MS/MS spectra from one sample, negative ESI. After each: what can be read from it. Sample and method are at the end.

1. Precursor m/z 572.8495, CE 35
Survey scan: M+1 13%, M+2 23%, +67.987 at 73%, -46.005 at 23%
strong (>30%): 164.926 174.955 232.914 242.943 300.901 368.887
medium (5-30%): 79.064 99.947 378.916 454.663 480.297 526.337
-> Likely inorganic or metal-containing ion. RT = 12.6 min

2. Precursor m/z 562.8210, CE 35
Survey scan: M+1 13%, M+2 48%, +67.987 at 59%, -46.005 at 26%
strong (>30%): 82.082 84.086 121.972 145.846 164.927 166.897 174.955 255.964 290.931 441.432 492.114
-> Likely inorganic or metal-containing ion. RT = 12.6 min

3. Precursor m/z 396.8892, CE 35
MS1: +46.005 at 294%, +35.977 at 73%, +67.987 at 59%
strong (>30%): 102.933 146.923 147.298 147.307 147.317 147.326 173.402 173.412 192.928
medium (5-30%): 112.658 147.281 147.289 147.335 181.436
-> Likely inorganic or metal-containing ion. RT = 12.6 min

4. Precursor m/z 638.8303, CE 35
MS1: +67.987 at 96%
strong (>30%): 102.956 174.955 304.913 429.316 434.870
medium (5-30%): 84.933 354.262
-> Likely inorganic or metal-containing ion. RT = 12.7 min

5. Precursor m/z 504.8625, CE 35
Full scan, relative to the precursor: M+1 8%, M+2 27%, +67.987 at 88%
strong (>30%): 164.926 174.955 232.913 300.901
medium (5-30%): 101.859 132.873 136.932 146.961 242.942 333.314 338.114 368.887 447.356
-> Likely inorganic or metal-containing ion. RT = 12.7 min

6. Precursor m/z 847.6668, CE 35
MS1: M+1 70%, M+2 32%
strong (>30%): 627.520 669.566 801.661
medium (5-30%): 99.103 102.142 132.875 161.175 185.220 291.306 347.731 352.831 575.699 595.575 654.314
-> Precursor loses CH2O2 to 801.661. No confident formula. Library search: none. RT = 12.7 min

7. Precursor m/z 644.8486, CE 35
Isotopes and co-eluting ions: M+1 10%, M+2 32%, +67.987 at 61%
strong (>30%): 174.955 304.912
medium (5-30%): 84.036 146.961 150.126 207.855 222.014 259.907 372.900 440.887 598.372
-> Likely inorganic or metal-containing ion. RT = 12.7 min

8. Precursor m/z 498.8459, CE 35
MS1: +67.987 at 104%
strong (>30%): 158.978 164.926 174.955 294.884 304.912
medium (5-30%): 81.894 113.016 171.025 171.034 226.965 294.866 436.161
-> Likely inorganic or metal-containing ion. RT = 12.7 min

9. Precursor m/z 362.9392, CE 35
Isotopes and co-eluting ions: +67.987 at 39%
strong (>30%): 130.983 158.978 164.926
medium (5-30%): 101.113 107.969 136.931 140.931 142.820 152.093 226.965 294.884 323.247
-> Likely inorganic or metal-containing ion. RT = 12.8 min

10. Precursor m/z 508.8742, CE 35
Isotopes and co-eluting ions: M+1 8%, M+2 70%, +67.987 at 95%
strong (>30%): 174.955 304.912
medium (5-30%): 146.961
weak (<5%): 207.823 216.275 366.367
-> Likely inorganic or metal-containing ion. RT = 12.8 min

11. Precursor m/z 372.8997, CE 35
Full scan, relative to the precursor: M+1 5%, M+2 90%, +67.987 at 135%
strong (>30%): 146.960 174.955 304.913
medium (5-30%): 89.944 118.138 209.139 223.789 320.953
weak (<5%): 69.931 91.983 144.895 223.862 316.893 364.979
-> Likely inorganic or metal-containing ion. RT = 12.8 min

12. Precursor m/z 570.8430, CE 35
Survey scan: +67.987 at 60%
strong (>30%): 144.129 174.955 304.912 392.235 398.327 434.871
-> Likely inorganic or metal-containing ion. A better scan would help confirm this. RT = 12.8 min

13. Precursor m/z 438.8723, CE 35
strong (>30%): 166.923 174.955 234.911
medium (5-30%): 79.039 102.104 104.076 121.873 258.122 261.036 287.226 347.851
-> Likely inorganic or metal-containing ion. A better scan would help confirm this. The spectrum may be mixed. RT = 12.8 min

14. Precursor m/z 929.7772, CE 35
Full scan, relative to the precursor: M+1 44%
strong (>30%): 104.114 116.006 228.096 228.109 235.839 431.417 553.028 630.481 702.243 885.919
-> Best ion formula, uncertain: C58H105O8-. A better scan would help confirm this. Much of the strong signal is not assigned to this ion. RT = 12.9 min

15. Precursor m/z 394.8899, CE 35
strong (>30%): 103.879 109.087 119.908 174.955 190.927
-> Likely inorganic or metal-containing ion. The spectrum may be mixed. RT = 12.9 min

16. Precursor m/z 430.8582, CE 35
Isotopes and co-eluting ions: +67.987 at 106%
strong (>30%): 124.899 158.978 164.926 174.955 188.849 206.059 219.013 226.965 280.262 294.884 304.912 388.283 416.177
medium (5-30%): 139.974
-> Likely inorganic or metal-containing ion. RT = 12.9 min

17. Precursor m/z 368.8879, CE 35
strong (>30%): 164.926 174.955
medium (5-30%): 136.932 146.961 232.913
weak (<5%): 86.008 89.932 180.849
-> Likely inorganic or metal-containing ion. The spectrum may be mixed. RT = 12.9 min

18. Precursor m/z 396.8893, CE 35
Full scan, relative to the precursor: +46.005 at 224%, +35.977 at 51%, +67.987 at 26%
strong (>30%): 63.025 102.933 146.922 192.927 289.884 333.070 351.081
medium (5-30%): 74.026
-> Likely inorganic or metal-containing ion. RT = 12.9 min

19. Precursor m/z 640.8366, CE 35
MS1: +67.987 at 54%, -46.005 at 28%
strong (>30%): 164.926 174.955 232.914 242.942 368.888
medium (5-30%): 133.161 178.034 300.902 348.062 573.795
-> Likely inorganic or metal-containing ion. RT = 13.0 min

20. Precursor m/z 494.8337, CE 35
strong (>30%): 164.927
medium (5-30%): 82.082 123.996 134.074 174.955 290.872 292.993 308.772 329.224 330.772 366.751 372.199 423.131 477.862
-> Likely inorganic or metal-containing ion. A better scan would help confirm this. The spectrum may be mixed. RT = 13.0 min

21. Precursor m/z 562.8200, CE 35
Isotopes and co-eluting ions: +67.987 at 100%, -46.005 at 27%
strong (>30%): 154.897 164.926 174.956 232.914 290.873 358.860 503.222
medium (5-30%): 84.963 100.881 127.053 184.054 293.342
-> Likely inorganic or metal-containing ion. RT = 13.0 min

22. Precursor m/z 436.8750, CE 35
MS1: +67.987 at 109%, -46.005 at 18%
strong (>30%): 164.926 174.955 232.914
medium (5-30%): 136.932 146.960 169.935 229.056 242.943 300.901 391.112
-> Likely inorganic or metal-containing ion. RT = 13.0 min

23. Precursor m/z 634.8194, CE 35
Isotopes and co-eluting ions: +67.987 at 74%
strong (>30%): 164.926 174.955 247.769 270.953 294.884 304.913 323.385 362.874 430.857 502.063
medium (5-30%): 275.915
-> Likely inorganic or metal-containing ion. RT = 13.0 min

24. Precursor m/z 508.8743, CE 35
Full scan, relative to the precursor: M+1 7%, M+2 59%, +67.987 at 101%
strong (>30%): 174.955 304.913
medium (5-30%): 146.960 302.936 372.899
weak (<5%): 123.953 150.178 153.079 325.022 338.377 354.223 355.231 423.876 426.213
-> Likely inorganic or metal-containing ion. RT = 13.1 min

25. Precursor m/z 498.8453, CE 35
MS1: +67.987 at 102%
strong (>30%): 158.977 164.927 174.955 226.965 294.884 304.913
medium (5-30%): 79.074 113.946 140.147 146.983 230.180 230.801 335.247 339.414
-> Likely inorganic or metal-containing ion. RT = 13.2 min

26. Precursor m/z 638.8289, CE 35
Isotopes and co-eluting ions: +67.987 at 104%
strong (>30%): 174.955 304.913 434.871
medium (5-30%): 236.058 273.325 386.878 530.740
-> Likely inorganic or metal-containing ion. RT = 13.2 min

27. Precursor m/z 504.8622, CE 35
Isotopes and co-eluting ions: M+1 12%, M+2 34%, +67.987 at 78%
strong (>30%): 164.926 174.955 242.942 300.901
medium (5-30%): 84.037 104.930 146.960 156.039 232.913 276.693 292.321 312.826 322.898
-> Likely inorganic or metal-containing ion. RT = 13.3 min

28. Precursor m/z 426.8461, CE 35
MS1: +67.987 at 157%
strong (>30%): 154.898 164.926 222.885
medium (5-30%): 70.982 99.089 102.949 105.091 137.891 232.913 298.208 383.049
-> Likely inorganic or metal-containing ion. RT = 13.3 min

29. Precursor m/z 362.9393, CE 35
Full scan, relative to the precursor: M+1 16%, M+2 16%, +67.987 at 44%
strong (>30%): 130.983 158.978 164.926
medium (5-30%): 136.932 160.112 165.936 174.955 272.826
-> Likely inorganic or metal-containing ion. RT = 13.3 min

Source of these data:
Source: Homo sapiens
Instrument: Obitrap ID-X Tribrid
Decomposition stage: Fresh
Material: tibial bone
Method: HILIC, negative ESI, metabolomics
Time: 2-10 days (fresh, pre-placement)
Clinical group: deceased body donor
Data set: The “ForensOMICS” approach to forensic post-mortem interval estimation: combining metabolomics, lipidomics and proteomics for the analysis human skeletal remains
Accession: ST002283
